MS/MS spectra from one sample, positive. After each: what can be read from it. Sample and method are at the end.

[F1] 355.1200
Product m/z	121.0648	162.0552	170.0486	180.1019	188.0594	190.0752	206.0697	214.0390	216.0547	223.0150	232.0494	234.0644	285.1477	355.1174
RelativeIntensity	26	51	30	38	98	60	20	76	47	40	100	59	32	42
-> Small ions: 121.0648 C8H9O+. It comes off at 1.0 min.

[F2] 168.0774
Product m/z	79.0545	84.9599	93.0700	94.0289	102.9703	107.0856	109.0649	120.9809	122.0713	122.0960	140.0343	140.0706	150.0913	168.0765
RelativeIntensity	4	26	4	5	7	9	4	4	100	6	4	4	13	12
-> Losses from the precursor: CH2O2 to 122.0713. Small ions: 122.0713 C6H8N3+, 107.0856 C8H11+. Ranked ion formulas (unconfirmed): C7H10N3O2+ (51% of fragment height). It comes off at 0.8 min.

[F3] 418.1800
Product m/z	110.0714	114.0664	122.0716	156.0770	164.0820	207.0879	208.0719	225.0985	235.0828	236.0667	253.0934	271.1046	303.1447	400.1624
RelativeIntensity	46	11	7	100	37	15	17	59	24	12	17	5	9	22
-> Ranked ion formulas (unconfirmed): C17H28N3O9+ (82% of fragment height). It comes off at 0.8 min.

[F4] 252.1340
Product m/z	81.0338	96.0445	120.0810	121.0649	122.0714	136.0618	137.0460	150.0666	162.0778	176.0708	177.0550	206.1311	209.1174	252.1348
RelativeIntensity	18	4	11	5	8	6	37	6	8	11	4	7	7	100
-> Small ions: 121.0649 C8H9O+, 120.0810 C8H10N+, 96.0445 C5H6NO+, 81.0338 C5H5O+. It comes off at 0.7 min.

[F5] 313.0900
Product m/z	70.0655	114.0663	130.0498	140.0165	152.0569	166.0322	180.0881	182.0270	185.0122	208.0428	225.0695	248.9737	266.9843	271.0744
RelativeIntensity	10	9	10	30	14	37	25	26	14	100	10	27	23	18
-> Small ions: 130.0498 C5H8NO3+, 70.0655 C4H8N+. It comes off at 0.9 min.

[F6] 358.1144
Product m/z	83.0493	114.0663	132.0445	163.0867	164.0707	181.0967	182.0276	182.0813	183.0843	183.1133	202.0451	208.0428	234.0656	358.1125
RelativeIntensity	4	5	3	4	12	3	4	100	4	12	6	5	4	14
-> Losses from the precursor: C6H8O6 to 182.0813. Small ions: 114.0663 C4H8N3O+. Ranked ion formulas (unconfirmed): C16H16N5O5+ (88% of fragment height). It comes off at 1.0 min.

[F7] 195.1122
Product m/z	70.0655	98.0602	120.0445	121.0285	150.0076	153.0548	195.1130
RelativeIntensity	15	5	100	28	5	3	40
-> C10H15N2O2+; most likely C10H14N2O2 as [M+H]+. No structure assigned. (p = 0.72). It comes off at 0.7 min.
Chance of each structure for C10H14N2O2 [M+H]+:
- N-(3-aminopropyl)-4-hydroxybenzamide, NCCCNC(=O)c1ccc(O)cc1: 9%
- 4-amino-N-(3-hydroxypropyl)benzamide, Nc1ccc(C(=O)NCCCO)cc1: 4%
- something else: 87%
Annotated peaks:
- 70.0655 C4H8N+
- 98.0602 C5H8NO+
- 120.0445 C7H6NO+
- 121.0285 C7H5O2+
- 195.1130 C10H15N2O2+ (precursor)

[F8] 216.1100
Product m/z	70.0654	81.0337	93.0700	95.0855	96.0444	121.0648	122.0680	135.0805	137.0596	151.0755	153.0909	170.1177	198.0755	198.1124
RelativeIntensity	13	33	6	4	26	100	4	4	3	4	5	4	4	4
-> Small ions: 93.0700 C7H9+, 81.0337 C5H5O+, 70.0654 C4H8N+. It comes off at 0.9 min.

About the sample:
Organism: Homo sapiens
Mass spectrometer: Q Exactive
Study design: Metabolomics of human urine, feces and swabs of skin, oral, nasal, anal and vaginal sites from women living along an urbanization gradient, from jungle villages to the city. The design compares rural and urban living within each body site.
Sample: extract: methanol; material: urine; method: C18 positive ESI, Q Exactive; clinical group: healthy
Dataset: Amerindians UrbanizationGradient
Tags: feces, urine, skin, urban
Repository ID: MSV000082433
